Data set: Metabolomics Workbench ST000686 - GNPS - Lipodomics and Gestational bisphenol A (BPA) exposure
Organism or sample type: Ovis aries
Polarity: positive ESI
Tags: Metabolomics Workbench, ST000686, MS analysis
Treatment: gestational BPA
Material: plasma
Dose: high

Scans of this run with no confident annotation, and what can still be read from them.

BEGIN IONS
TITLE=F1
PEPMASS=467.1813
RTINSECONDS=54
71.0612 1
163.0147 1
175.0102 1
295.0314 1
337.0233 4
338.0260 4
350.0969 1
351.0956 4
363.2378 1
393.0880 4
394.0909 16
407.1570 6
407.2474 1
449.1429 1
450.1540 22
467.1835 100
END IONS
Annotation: Tentative composition C25H32KO6+. Another ion of the same compound would help confirm this.

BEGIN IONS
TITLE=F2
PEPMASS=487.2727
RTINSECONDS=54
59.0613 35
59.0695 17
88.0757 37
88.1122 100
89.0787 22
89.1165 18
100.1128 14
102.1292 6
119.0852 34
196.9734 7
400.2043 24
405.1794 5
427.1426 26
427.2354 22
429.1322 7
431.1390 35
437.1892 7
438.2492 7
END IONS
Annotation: Low-mass fragments fit 102.1292 C6H16N+, 100.1128 C6H14N+, 88.1122 C5H14N+, 88.0757 C4H10NO+, 59.0613 C2H7N2+.

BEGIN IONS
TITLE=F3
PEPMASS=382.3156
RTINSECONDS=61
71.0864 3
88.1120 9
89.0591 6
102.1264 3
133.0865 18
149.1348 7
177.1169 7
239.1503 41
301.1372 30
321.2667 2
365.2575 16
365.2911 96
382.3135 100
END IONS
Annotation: Mass differences fit NH3 to 365.2911. Low-mass fragments fit 89.0591 C4H9O2+, 88.1120 C5H14N+.

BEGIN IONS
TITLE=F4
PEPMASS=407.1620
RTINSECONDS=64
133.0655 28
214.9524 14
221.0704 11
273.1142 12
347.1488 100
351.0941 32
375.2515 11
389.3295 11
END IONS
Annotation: Candidate ion formulas, none certain: C23H23N2O5+, score 0.09.

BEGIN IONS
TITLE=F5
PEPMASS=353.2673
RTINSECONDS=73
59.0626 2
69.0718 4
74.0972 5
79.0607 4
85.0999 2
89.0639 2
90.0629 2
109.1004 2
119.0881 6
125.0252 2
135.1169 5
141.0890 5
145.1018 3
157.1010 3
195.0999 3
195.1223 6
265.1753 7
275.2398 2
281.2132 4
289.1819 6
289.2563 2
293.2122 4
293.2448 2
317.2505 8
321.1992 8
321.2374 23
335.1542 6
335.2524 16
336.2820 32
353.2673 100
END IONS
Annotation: Tentative composition C21H37O4+. This scan alone may not settle the call.

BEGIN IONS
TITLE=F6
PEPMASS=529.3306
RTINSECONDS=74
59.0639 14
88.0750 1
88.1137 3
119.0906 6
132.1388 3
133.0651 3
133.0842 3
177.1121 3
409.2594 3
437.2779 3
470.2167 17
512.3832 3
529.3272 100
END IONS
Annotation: Low-mass fragments fit 132.1388 C7H18NO+, 88.1137 C5H14N+.

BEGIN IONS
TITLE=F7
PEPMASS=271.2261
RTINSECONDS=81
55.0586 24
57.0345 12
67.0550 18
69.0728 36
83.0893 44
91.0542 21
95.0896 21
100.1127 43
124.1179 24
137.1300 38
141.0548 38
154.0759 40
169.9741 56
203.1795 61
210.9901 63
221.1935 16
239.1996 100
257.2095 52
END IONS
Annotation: Tentative composition C16H31O3+. Another ion of the same compound would help confirm this.

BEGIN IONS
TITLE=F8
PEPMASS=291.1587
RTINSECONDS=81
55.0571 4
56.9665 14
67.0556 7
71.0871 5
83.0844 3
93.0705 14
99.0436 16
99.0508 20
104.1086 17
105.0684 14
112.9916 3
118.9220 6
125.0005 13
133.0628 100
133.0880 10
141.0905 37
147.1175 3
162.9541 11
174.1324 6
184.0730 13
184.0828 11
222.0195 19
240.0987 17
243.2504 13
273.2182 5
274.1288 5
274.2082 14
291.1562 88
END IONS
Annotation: Tentative composition C17H23O4+. This scan alone may not settle the call.

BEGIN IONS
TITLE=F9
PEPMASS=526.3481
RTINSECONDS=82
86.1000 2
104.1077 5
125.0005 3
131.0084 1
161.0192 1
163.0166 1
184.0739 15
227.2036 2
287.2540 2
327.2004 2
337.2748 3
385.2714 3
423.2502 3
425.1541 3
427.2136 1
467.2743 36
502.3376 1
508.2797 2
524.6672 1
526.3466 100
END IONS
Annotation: Mass differences fit C3H9N to 467.2743. Low-mass fragments fit 104.1077 C5H14NO+.

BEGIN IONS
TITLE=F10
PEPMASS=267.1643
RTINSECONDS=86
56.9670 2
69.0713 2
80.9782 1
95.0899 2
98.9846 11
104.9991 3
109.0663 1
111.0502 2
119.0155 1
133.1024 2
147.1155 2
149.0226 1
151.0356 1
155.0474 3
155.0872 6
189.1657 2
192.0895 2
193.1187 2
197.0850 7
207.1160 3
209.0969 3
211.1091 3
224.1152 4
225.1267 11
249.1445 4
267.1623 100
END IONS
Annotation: Low-mass fragments fit 69.0713 C5H9+.

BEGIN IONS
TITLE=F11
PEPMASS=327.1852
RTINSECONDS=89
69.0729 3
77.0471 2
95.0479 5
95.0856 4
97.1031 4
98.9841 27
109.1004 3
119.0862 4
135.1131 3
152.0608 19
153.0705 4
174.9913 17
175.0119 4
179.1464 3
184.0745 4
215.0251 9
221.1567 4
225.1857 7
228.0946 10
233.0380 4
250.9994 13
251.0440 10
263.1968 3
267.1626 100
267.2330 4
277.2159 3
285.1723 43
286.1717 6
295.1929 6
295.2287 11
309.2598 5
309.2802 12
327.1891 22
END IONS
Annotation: Mass differences fit C2H2O to 285.1723, C2H4O2 to 267.1626.

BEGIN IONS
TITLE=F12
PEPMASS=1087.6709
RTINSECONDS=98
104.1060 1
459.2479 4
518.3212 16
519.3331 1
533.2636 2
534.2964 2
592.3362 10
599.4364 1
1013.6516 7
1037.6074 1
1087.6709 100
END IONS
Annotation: Tentative composition C56H101N2O14P2+. Another ion of the same compound would help confirm this.

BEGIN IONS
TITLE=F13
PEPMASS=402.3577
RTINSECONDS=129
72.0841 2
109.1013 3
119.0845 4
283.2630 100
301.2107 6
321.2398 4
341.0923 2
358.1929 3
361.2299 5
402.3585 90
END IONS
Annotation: Candidate ion formulas, none certain: C23H48NO4+, score 0.60. Assuming C23H48NO4+: fragment formulas: 283.2630 C18H35O2+, 119.0845 C9H11+.

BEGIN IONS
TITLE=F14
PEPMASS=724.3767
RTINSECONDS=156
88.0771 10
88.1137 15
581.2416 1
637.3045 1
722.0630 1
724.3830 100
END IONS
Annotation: Low-mass fragments fit 88.1137 C5H14N+, 88.0771 C4H10NO+.

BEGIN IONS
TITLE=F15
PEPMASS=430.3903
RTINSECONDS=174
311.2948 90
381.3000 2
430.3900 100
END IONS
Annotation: Candidate ion formulas, none certain: C25H52NO4+, score 0.37.

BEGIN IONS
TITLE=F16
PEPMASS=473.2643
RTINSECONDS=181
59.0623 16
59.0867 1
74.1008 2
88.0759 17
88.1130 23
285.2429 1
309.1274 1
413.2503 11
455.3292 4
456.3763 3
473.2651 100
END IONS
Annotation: Low-mass fragments fit 88.1130 C5H14N+, 88.0759 C4H10NO+.
